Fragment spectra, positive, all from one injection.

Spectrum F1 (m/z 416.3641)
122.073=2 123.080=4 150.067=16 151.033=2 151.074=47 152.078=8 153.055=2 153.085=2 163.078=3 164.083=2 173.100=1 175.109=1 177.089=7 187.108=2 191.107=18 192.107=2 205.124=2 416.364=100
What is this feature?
Low-mass fragments fit 123.080 C8H11O+. Tentative formulas, best first: C24H51NO2P+, score 0.14. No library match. tR 12.9 min.

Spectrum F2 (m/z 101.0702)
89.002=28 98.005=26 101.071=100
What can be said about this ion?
Tentative composition C4H9N2O+. A better scan would help confirm this. tR 13.0 min.

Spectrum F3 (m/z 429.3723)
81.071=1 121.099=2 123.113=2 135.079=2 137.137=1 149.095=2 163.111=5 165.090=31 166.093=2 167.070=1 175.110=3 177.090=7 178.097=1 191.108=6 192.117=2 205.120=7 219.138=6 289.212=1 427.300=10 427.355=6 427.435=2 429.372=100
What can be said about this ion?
Ion formula C29H49O2+; adduct and structure open. A better scan would help confirm this. Confidence 0.97. tR 13.0 min.
Peaks: 135.079 = C9H11O+; 149.095 = C10H13O+; 163.111 = C11H15O+; 165.090 = C10H13O2+; 177.090 = C11H13O2+; 219.138 = C14H19O2+; 429.372 = C29H49O2+ precursor

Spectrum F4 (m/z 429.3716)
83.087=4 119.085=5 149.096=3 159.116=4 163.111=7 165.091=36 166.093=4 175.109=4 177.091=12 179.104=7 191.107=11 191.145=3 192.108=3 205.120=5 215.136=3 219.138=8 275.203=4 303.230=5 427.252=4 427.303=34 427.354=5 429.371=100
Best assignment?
Ion formula C29H49O2+; adduct and structure open. tR 13.1 min.

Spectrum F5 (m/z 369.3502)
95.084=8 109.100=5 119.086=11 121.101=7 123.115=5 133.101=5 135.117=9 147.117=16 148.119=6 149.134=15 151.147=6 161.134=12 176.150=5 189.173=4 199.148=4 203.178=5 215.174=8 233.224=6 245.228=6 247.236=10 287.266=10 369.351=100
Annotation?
Ion formula C27H45+; adduct and structure open. tR 13.1 min.

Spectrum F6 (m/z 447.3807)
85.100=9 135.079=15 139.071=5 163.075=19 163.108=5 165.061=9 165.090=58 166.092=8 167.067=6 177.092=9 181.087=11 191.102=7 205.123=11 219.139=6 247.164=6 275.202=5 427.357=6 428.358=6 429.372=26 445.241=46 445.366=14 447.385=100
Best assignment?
Low-mass fragments fit 85.100 C6H13+. No confident formula. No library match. tR 13.1 min.

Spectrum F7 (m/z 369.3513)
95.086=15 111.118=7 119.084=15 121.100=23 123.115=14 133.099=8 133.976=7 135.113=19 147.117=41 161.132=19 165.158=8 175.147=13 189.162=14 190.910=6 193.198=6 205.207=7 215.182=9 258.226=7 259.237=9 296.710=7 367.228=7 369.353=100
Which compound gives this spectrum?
Low-mass fragments fit 161.132 C12H17+, 121.100 C9H13+. No confident formula. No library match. tR 13.1 min.

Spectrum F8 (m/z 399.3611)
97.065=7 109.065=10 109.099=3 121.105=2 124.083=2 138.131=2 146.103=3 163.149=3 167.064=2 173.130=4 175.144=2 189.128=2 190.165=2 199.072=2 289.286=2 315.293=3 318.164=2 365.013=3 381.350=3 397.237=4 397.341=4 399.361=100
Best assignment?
Ion formula C28H47O+; adduct and structure open. tR 13.1 min.

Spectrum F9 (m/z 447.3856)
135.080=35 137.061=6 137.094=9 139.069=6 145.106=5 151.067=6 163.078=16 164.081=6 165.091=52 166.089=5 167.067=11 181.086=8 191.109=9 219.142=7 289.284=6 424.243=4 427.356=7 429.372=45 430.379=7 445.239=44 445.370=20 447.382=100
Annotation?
Low-mass fragments fit 165.091 C10H13O2+, 135.080 C9H11O+. No confident formula. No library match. tR 13.1 min.

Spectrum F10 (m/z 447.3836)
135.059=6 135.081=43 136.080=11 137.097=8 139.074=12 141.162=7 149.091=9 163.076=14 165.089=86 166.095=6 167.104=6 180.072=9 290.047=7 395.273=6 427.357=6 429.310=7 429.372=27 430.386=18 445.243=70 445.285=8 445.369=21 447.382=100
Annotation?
C29H51O3+; most likely C29H50O3 as [M+H]+. No structure assigned. A better scan would help confirm this. Confidence 0.81. tR 13.1 min.
Peaks: 135.081 = C9H11O+; 139.074 = C8H11O2+; 165.089 = C10H13O2+; 429.372 = C29H49O2+ (loss of H2O); 447.382 = C29H51O3+ precursor
Structure candidates for C29H50O3 [M+H]+, most likely first: Tocopherylquinone, CC1=C(C)C(=O)C(CCC(C)(O)CCCC(C)CCCC(C)CCCC(C)C)=C(C)C1=O (33%); 13-hydroxy-alpha-tocopherol, Cc1c(C)c2c(c(C)c1O)CCC(C)(CCCC(C)CCCC(C)CCCC(C)CO)O2 (3%); Cc1c(O)c(C)c2c(c1CO)OC(C)(CCCC(C)CCCC(C)CCCC(C)C)CC2 (3%); not listed (61%)

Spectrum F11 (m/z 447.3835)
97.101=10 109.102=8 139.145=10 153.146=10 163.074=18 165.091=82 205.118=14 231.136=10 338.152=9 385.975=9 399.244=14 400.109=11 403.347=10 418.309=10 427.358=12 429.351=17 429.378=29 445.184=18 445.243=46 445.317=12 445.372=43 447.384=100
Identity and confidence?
Low-mass fragments fit 165.091 C10H13O2+, 97.101 C7H13+. No confident formula. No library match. tR 13.2 min.

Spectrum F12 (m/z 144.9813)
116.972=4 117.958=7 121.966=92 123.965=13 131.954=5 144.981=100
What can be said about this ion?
Likely inorganic or metal-containing ion. Confidence 0.80. tR 13.2 min.

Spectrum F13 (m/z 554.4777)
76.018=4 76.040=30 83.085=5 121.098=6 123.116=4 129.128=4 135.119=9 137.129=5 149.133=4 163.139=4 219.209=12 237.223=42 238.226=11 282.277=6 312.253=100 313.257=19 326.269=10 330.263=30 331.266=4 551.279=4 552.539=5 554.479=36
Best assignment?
Ion formula C33H64NO5+; adduct and structure open. tR 13.3 min.

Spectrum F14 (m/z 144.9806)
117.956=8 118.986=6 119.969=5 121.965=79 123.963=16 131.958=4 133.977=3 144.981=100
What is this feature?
Likely inorganic or metal-containing ion. Confidence 0.80. tR 13.3 min.

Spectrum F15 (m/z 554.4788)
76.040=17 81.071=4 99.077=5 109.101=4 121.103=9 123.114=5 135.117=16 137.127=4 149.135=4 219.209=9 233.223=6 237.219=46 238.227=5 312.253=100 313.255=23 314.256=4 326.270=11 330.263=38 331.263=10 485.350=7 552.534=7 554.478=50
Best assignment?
[M+H]+ of C33H63NO5; a weak lead is CC(C)CCCCCCCCCCCC(=O)OC(CCCCCCCCCCC(C)C)CC(=O)NCC(=O)O or something close to it. Class: Carboxylic acids and derivatives. Confidence 0.52. tR 13.3 min.
Peaks: 76.040 = C2H6NO2+; 109.101 = C8H13+; 135.117 = C10H15+; 219.209 = C16H27+; 237.219 = C16H29O+; 312.253 = C18H34NO3+; 330.263 = C18H36NO4+; 554.478 = C33H64NO5+ precursor
Structure candidates for C33H63NO5 [M+H]+, most likely first: Topostin B-553, CCCCCCCCCCCCCC(CC(=O)NCC(=O)O)OC(=O)CCCCCCCCCCCC(C)C (17%); CC(C)CCCCCCCCCCCC(=O)OC(CCCCCCCCCCC(C)C)CC(=O)NCC(=O)O (14%); not listed (69%)

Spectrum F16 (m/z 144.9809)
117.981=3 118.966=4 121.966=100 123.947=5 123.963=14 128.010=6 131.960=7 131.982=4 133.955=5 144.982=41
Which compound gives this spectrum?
Likely inorganic or metal-containing ion. Confidence 0.80. tR 13.3 min.

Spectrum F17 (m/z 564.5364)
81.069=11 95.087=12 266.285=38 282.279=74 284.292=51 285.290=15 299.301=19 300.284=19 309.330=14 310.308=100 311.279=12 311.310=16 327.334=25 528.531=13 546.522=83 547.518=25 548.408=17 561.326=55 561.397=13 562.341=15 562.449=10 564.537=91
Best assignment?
Low-mass fragments fit 81.069 C6H9+. No confident formula. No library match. tR 13.4 min.

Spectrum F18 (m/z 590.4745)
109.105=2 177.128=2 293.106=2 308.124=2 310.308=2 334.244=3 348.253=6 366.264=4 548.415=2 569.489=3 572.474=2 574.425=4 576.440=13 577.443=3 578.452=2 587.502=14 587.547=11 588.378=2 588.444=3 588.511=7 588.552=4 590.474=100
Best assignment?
Tentative composition C34H65NNaO5+. This ion alone may not settle the call. tR 13.5 min.

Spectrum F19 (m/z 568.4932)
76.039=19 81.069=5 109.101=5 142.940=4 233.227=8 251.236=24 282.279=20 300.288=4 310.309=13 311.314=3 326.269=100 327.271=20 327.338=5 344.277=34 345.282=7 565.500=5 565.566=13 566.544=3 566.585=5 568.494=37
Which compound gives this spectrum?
Ion formula C34H66NO5+; adduct and structure open. tR 13.5 min.

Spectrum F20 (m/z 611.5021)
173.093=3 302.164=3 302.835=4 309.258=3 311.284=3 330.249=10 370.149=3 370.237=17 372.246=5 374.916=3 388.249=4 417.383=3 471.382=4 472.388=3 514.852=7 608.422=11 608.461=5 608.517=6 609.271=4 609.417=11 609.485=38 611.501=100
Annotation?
Tentative composition C40H67O4+. tR 13.5 min.

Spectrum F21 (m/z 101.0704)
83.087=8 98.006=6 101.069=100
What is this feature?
Tentative composition C4H9N2O+. A better scan would help confirm this. tR 13.5 min.

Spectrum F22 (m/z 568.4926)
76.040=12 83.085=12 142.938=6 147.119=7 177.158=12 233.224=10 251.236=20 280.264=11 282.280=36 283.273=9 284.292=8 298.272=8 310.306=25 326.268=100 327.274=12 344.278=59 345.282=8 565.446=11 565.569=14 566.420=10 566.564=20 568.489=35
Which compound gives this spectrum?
C34H66NO5+; most likely C34H65NO5 as [M+H]+. No structure assigned. A better scan would help confirm this. Confidence 0.70. tR 13.5 min.
Peaks: 76.040 = C2H6NO2+; 83.085 = C6H11+; 251.236 = C17H31O+; 298.272 = C18H36NO2+; 326.268 = C19H36NO3+; 344.278 = C19H38NO4+; 568.489 = C34H66NO5+ precursor
Structure candidates for C34H65NO5 [M+H]+, most likely first: 2-(9-dodecanoyloxyicosanoylamino)acetic acid, CCCCCCCCCCCC(=O)OC(CCCCCCCCCCC)CCCCCCCC(=O)NCC(=O)O (6%); 2-(8-hexadecanoyloxyhexadecanoylamino)acetic acid, CCCCCCCCCCCCCCCC(=O)OC(CCCCCCCC)CCCCCCC(=O)NCC(=O)O (6%); 2-(9-tridecanoyloxynonadecanoylamino)acetic acid, CCCCCCCCCCCCC(=O)OC(CCCCCCCCCC)CCCCCCCC(=O)NCC(=O)O (6%); 2-(7-icosanoyloxydodecanoylamino)acetic acid, CCCCCCCCCCCCCCCCCCCC(=O)OC(CCCCC)CCCCCC(=O)NCC(=O)O (6%); 2-(9-undecanoyloxyhenicosanoylamino)acetic acid, CCCCCCCCCCCCC(CCCCCCCC(=O)NCC(=O)O)OC(=O)CCCCCCCCCC (4%); not listed (72%)

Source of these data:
Species: Mus musculus
Mass spectrometer: maXis
Preparation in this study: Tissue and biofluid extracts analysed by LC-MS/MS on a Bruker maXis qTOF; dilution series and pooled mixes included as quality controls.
Sample metadata: treatment: poly I:C, no Streptococcus; material: feces
Title: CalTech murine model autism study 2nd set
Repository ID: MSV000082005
